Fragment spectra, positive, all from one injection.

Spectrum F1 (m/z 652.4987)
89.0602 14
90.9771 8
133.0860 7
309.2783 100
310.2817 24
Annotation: Fragments with one fitting formula: 133.0860 C6H13O3+, 89.0602 C4H9O2+. Formula candidates: C34H70NO10+, score 0.25. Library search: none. tR 414 s.

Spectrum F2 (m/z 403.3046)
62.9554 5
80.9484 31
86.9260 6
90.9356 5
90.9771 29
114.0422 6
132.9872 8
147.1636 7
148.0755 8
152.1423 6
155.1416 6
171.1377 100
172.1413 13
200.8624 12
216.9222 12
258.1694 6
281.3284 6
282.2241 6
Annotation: [M+H]+ of C22H42O6; a weak lead is Triethylene glycol bis(2-ethylhexanoate), CCCCC(CC)C(=O)OCCOCCOCCOC(=O)C(CC)CCCC or something close to it. Estimated probability 0.51. tR 400 s.
Possible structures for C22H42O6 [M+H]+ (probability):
- 16% Triethylene glycol bis(2-ethylhexanoate), CCCCC(CC)C(=O)OCCOCCOCCOC(=O)C(CC)CCCC
- 84% none of these
Peaks:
- 171.1377 C10H19O2+

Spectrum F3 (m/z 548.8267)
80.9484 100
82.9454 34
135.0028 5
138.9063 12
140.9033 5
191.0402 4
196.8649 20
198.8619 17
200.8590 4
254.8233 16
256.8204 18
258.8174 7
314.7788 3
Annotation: Likely inorganic or metal-containing ion. Estimated probability 0.80. tR 15 s.

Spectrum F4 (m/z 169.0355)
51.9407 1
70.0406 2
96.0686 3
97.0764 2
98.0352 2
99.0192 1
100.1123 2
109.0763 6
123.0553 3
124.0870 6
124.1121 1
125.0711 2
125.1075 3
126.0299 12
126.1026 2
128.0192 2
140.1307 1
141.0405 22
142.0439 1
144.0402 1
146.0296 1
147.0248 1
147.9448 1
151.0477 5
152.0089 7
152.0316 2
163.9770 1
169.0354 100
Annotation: [M+H]+ of C5H4N4O3, probably Uric acid, O=c1[nH]c(=O)c2[nH]c(O)nc2[nH]1. Class: Imidazopyrimidines. Estimated probability 0.78. tR 18 s.
Possible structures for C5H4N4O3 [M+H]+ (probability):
- 78% Uric acid, O=c1[nH]c(=O)c2[nH]c(O)nc2[nH]1
- 5% 2,4-dihydro-1H-pyrazolo[4,3-d]pyrimidine-3,5,7-trione, O=c1[nH]c(=O)c2[nH][nH]c(=O)c2[nH]1
- 17% none of these
Peaks:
- 98.0352 C3H4N3O+ (loss of C2HNO2)
- 99.0192 C3H3N2O2+ (loss of C2H2N2O)
- 126.0299 C4H4N3O2+ (loss of HNCO)
- 141.0405 C4H5N4O2+ (loss of CO)
- 169.0354 precursor

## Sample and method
Species: Homo sapiens
Acquired on: Q Exactive
Material: blood plasma
Title: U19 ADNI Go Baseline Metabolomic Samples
